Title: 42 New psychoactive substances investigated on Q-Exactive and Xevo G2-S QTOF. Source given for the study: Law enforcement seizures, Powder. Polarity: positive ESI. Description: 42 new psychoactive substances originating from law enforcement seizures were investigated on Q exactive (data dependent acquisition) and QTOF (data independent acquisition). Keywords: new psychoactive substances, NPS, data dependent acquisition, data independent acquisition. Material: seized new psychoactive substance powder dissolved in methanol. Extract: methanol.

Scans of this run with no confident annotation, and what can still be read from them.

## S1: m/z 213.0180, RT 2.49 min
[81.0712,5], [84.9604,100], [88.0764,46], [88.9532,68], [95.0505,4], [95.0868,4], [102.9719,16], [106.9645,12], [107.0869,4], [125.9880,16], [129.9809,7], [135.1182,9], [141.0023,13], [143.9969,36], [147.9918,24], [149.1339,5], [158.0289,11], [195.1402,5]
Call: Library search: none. Formula: undetermined.

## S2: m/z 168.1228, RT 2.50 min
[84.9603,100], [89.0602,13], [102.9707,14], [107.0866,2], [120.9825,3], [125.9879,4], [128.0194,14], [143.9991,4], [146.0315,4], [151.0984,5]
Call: The ion is C6H18NO4+. Some main peaks are unassigned, so the spectrum may be mixed.

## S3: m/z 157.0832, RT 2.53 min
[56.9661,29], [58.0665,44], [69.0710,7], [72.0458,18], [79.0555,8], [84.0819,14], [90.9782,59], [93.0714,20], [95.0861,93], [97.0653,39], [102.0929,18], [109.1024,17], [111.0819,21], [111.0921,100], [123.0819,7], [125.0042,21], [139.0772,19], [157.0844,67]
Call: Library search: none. Formula: undetermined. Small ions: 111.0921 C6H11N2+.

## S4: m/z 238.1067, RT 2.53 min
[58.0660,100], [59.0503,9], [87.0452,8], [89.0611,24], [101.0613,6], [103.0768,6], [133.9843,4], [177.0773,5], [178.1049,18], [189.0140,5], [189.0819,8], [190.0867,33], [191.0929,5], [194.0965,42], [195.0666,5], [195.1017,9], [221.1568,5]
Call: Ion formula probably C12H16NO4+. This ion alone may not settle the call. Confidence 0.69.

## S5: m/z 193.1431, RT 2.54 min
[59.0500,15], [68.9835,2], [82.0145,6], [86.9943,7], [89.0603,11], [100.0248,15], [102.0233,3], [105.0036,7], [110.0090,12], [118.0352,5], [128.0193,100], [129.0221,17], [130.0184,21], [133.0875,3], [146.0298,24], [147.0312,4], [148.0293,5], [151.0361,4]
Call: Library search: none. Formula: undetermined. Small ions: 89.0603 C4H9O2+, 59.0500 C3H7O+.

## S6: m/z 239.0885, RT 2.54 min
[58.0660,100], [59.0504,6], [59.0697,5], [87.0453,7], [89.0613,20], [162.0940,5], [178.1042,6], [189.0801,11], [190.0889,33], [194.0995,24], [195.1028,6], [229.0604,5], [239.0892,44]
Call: The ion is C10H16NaO5+. This ion alone may not settle the call. Some main peaks are unassigned, so the spectrum may be mixed.

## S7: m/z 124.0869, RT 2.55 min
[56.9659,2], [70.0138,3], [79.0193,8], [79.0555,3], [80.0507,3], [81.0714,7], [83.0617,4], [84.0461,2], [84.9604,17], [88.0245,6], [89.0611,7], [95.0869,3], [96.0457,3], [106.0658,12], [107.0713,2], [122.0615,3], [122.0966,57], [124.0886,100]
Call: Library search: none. Formula: undetermined. Small ions: 83.0617 C4H7N2+, 81.0714 C6H9+, 79.0555 C6H7+.

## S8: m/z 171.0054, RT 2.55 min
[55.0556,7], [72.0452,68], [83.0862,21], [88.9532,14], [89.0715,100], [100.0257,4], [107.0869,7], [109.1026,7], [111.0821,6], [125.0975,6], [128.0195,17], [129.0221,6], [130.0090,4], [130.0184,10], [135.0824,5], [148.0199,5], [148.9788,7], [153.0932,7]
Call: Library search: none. Formula: undetermined.

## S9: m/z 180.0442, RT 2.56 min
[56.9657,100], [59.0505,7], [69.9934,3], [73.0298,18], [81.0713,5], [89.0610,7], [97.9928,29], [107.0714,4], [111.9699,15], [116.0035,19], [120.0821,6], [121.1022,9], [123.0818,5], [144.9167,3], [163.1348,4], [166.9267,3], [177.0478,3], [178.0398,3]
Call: Likely calcium adduct ion: CaC6H10N3O+. Confidence 0.62.

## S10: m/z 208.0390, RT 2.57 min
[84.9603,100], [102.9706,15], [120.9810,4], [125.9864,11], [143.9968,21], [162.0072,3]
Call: Likely calcium adduct ion: CaC7H10N3O2+. Confidence 0.80.

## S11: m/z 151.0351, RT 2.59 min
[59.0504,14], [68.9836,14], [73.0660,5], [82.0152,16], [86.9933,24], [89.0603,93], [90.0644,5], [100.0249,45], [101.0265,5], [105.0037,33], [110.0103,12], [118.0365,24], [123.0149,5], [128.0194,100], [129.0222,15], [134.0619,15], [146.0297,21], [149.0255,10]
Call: Likely magnesium adduct ion: MgC5H7N2O2+. Confidence 0.79.

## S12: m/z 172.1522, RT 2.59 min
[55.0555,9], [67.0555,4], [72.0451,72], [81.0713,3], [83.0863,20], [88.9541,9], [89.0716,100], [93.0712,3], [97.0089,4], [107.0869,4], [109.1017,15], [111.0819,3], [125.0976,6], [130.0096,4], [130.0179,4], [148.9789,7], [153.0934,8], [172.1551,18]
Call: Likely formula C9H18N2O ([M+H]+, ion C9H19N2O+). What was isolated is the M+1 isotope of that ion. Confidence 0.88.

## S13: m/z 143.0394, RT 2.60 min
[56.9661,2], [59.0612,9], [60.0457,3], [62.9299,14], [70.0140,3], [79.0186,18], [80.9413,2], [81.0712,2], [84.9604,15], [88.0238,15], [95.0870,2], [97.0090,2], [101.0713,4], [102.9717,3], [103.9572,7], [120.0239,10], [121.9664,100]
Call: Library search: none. Formula: undetermined.

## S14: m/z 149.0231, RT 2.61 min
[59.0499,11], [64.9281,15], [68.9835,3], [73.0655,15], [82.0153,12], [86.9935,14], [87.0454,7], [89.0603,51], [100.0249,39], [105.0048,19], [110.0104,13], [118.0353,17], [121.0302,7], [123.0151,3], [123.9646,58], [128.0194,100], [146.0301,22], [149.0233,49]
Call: Ion formula probably C8H5O3+. This spectrum alone may not be enough to confirm it. Some main peaks are unassigned, so the spectrum may be mixed.

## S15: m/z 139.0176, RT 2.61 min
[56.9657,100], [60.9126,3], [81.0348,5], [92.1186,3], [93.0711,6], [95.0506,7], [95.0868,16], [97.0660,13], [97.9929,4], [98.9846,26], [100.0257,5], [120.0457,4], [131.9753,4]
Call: Likely calcium adduct ion: CaC4H7N2O+. This scan alone may not settle the call. Confidence 0.90.
